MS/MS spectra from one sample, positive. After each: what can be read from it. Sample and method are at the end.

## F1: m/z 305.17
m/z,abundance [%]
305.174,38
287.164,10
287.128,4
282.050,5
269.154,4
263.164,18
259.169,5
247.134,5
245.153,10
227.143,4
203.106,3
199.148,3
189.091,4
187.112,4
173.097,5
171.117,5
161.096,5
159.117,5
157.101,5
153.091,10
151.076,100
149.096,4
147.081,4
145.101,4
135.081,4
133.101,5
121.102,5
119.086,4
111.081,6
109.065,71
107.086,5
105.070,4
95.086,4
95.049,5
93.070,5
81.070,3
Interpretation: Fragments with one fitting formula: 153.091 C9H13O2+, 111.081 C7H11O+, 109.065 C7H9O+. Elutes at 7.3 min.

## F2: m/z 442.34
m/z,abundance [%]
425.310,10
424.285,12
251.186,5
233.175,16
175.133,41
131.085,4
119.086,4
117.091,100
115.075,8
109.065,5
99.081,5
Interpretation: Fragments with one fitting formula: 117.091 C6H13O2+, 115.075 C6H11O2+, 109.065 C7H9O+, 99.081 C6H11O+. Elutes at 7.0 min.

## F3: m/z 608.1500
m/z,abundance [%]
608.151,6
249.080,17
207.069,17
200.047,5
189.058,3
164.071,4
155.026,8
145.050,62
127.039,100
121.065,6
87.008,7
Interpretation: Fragments with one fitting formula: 145.050 C6H9O4+, 127.039 C6H7O3+, 121.065 C8H9O+, 87.008 C3H3O3+. Elutes at 7.5 min.

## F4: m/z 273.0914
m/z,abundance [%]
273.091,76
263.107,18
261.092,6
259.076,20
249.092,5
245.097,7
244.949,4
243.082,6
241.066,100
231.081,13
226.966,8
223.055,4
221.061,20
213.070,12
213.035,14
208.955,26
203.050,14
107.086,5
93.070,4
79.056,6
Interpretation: Unknown. Elutes at 7.1 min.

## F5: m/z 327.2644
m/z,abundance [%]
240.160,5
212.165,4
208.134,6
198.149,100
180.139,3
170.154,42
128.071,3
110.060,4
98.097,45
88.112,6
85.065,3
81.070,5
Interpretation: Fragments with one fitting formula: 170.154 C10H20NO+, 98.097 C6H12N+, 88.112 C5H14N+. Elutes at 7.4 min.

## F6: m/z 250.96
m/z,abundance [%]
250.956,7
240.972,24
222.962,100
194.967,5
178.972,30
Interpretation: Reads as inorganic or metal-containing ion. Elutes at 7.0 min.

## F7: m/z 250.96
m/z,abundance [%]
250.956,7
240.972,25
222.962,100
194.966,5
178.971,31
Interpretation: Reads as inorganic or metal-containing ion. Elutes at 7.5 min.

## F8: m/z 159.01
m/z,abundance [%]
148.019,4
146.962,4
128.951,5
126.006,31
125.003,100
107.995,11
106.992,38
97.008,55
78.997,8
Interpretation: Likely calcium adduct ion: CaC6H5N3+. Elutes at 7.1 min.

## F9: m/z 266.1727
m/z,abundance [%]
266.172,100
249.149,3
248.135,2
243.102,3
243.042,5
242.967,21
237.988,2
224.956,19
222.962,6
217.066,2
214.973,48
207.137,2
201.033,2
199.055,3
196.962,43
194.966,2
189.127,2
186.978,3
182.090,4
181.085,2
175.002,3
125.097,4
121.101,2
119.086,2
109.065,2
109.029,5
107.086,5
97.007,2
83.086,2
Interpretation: Fragments with one fitting formula: 125.097 C8H13O+. Elutes at 7.4 min.

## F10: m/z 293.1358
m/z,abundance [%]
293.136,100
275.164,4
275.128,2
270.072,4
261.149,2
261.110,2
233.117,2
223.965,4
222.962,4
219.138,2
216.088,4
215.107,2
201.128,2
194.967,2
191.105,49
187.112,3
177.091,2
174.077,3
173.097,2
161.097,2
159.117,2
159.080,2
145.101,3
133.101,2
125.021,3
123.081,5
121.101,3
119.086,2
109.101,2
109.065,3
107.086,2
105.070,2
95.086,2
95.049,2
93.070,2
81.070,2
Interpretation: Fragments with one fitting formula: 174.077 C7H12NO4+, 123.081 C8H11O+, 121.101 C9H13+, 119.086 C9H11+, 109.065 C7H9O+, 95.086 C7H11+. Elutes at 7.4 min.

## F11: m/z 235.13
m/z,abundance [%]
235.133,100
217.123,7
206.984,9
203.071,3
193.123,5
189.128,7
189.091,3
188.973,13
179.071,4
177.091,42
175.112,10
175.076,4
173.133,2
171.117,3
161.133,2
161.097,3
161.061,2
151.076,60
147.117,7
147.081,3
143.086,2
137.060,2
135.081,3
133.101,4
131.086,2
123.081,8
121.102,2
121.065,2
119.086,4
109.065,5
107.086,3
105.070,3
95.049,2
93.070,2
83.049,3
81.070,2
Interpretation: Fragments with one fitting formula: 123.081 C8H11O+, 109.065 C7H9O+, 107.086 C8H11+, 83.049 C5H7O+. Elutes at 7.2 min.

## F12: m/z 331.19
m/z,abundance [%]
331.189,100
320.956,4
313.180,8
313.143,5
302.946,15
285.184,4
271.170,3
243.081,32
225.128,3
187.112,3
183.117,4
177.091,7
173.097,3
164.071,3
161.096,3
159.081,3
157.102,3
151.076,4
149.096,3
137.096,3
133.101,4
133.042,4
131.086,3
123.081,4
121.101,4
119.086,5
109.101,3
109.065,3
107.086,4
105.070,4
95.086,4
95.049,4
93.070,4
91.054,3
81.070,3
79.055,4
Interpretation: Fragments with one fitting formula: 157.102 C12H13+, 149.096 C10H13O+, 137.096 C9H13O+, 133.101 C10H13+, 131.086 C10H11+, 123.081 C8H11O+, 121.101 C9H13+, 119.086 C9H11+, 109.101 C8H13+, 109.065 C7H9O+, 107.086 C8H11+, 105.070 C8H9+, 95.086 C7H11+, 95.049 C6H7O+, 93.070 C7H9+, 91.054 C7H7+, 81.070 C6H9+, 79.055 C6H7+. Elutes at 7.4 min.

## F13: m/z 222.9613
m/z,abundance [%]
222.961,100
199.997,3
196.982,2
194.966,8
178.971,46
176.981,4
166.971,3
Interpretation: Reads as inorganic or metal-containing ion. Elutes at 7.3 min.

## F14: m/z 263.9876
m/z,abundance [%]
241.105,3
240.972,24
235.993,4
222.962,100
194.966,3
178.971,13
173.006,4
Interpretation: Reads as inorganic or metal-containing ion. Elutes at 7.3 min.

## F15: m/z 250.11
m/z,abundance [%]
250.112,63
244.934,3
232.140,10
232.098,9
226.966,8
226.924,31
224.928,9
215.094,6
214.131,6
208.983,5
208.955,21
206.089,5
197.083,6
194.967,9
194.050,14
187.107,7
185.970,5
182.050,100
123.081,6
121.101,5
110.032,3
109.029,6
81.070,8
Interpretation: Fragments with one fitting formula: 81.070 C6H9+. Elutes at 7.2 min.

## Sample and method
Species named by the depositors: Pseudonitzschia
Instrument: Q-Exactive
Study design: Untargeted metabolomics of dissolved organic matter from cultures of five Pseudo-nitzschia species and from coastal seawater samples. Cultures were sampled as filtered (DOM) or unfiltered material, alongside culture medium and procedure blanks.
This injection: material: coastal seawater dissolved organic matter; extract: unfiltered; setting: coastal seawater site
Project: Pseudonitzschia Metabolomes
